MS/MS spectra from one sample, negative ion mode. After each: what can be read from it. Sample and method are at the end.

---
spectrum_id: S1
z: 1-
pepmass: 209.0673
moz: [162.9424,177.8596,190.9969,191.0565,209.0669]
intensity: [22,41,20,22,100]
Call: Reads as inorganic or metal-containing ion. A better scan would help confirm this. Confidence 0.78. RT 7.5 min. CE 24.

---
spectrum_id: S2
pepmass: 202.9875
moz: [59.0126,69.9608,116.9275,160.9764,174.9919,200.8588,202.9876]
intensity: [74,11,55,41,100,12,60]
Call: Mass differences fit CO to 174.9919, C2H2O to 160.9764. No confident formula. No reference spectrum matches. RT 7.5 min. CE 24.

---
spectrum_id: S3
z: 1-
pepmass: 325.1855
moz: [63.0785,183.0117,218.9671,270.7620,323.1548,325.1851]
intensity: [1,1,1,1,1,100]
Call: Tentative composition C18H29O3S-. A better scan would help confirm this. RT 7.5 min. CE 24.

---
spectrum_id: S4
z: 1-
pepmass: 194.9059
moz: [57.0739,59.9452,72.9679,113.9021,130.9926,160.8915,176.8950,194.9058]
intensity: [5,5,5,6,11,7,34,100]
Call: Reads as inorganic or metal-containing ion. Confidence 0.65. RT 7.5 min. CE 24.

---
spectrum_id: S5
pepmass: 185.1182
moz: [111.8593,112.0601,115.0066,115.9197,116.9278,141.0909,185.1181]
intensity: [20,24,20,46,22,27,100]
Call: Tentative composition C10H17O3-. A better scan would help confirm this. The spectrum may be mixed. RT 7.5 min. CE 24.

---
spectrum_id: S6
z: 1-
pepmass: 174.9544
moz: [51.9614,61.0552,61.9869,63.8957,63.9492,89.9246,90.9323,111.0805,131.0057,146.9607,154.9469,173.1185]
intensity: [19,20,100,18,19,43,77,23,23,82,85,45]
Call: Reads as inorganic or metal-containing ion. Confidence 0.80. RT 7.5 min. CE 24.

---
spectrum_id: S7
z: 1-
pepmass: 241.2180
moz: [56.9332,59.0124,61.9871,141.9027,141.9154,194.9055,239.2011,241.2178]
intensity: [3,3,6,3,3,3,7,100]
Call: Tentative composition C15H29O2-. RT 7.5 min. CE 24.

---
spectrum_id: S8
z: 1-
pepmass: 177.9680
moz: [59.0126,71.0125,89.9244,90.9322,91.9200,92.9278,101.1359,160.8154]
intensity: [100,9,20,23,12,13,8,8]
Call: Reads as inorganic or metal-containing ion. Confidence 0.80. RT 7.5 min. CE 24.

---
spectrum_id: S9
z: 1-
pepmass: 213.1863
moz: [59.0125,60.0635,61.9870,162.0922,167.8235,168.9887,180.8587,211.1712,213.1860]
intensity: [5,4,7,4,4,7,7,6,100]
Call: Tentative composition C13H25O2-. A better scan would help confirm this. RT 7.5 min. CE 24.

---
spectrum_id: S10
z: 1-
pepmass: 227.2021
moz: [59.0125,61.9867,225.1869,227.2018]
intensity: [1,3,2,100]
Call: Tentative composition C14H27O2-. A better scan would help confirm this. RT 7.5 min. CE 24.

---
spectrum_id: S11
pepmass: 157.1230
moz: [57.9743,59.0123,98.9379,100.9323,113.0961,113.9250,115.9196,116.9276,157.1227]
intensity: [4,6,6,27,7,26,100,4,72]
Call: Tentative composition C9H17O2-. Some main peaks are unassigned, so the spectrum may be mixed. RT 7.6 min. CE 24.

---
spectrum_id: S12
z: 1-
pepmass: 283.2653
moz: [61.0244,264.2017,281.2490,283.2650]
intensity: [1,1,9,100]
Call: Ion C18H35O2-, likely [M-H]- of C18H36O2; structure open. RT 7.6 min. CE 24.

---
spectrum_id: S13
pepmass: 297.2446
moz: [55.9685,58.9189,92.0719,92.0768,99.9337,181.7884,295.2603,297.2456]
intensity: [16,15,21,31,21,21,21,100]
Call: Tentative composition C18H33O3-. A better scan would help confirm this. The spectrum may be mixed. RT 7.6 min. CE 24.

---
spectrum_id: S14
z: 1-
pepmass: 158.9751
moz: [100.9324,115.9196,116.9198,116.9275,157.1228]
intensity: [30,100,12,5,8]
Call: Reads as inorganic or metal-containing ion. Confidence 0.80. RT 7.6 min. CE 24.

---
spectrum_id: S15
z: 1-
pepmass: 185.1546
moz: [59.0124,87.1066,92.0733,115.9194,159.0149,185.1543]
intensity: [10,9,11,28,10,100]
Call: Tentative composition C11H21O2-. A better scan would help confirm this. The spectrum may be mixed. RT 7.6 min. CE 24.

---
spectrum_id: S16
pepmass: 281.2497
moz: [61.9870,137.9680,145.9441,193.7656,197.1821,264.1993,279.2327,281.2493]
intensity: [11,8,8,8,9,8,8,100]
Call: Tentative composition C18H33O2-. A better scan would help confirm this. RT 7.6 min. CE 24.

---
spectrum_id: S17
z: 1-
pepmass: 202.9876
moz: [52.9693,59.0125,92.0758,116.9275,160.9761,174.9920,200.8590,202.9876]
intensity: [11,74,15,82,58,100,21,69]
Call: Mass differences fit CO to 174.9920, C2H2O to 160.9761. No confident formula. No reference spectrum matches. RT 7.6 min. CE 24.

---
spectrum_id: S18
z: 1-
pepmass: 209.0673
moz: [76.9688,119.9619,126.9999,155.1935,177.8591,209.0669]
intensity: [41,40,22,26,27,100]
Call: Reads as inorganic or metal-containing ion. A better scan would help confirm this. Confidence 0.78. RT 7.6 min. CE 24.

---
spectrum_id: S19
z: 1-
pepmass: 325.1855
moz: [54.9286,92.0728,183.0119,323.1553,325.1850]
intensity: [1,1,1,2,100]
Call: Tentative composition C18H29O3S-. A better scan would help confirm this. RT 7.7 min. CE 24.

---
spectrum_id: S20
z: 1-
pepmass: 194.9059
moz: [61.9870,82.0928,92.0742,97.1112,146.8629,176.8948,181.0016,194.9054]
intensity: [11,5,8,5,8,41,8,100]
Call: Reads as inorganic or metal-containing ion. Confidence 0.80. RT 7.7 min. CE 24.

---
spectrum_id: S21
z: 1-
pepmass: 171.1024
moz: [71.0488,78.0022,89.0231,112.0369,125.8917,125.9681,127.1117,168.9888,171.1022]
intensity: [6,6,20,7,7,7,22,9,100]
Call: Tentative composition C9H15O3-. A better scan would help confirm this. Confidence 0.89. The spectrum may be mixed. RT 7.7 min. CE 24.
Annotated peaks: 89.0231 C3H5O3-; 127.1117 C8H15O-; 171.1022 C9H15O3- precursor

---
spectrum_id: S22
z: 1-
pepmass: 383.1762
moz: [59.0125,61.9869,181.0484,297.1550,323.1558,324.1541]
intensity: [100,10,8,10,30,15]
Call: Mass differences fit C2H4O2 to 323.1558. Formula candidates: C17H27N4O4S- 0.13. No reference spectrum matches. RT 7.7 min. CE 24.

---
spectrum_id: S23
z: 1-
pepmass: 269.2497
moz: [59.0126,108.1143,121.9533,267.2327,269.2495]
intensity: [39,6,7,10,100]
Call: Tentative composition C17H33O2-. Confidence 0.72. The spectrum may be mixed. RT 7.7 min. CE 24.
Annotated peaks: 59.0126 C2H3O2-; 269.2495 C17H33O2- precursor

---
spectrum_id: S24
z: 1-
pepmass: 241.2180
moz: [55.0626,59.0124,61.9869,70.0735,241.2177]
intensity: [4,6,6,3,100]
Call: Tentative composition C15H29O2-. RT 7.7 min. CE 24.

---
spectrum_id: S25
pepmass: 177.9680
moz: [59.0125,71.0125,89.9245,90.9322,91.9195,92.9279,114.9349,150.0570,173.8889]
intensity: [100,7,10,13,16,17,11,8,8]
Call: Reads as inorganic or metal-containing ion. Confidence 0.80. RT 7.7 min. CE 24.

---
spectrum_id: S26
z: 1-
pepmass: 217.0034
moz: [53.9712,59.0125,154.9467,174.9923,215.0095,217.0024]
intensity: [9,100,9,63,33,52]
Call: Mass differences fit C2H2O to 174.9923. No confident formula. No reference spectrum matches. RT 7.7 min. CE 24.

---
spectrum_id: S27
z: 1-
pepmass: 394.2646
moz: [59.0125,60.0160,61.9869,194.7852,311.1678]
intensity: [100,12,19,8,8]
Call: Formula candidates: C19H40NO5S- 0.21. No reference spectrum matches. RT 7.7 min. CE 24.

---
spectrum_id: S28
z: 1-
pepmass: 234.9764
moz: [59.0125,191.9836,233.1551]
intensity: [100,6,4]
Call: Formula candidates: C6H4ClN2O6- 0.37. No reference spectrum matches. RT 7.7 min. CE 24.

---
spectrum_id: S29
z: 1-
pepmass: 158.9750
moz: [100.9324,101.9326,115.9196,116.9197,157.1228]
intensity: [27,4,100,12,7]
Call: Reads as inorganic or metal-containing ion. Confidence 0.80. RT 7.8 min. CE 24.

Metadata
Organism: Homo sapiens
Acquired on: Thermo Q Exactive Orbitrap
Study design: Untargeted lipidomics of three human cell types (THP1, K562 and mobilized peripheral blood CD34+ cells) at baseline, focusing on phospholipids relevant to endosomal antiviral immunity. The design compares cell types, each with three replicates, in both ionisation polarities.
Sample: strain: mobilized peripheral blood CD34+ cells; material: cultured cells; chromatography: Reversed phase; ACQUITY UPLC HSS T3 (150 x 2.1mm,1.8um); group: mPB-CD34+
Study: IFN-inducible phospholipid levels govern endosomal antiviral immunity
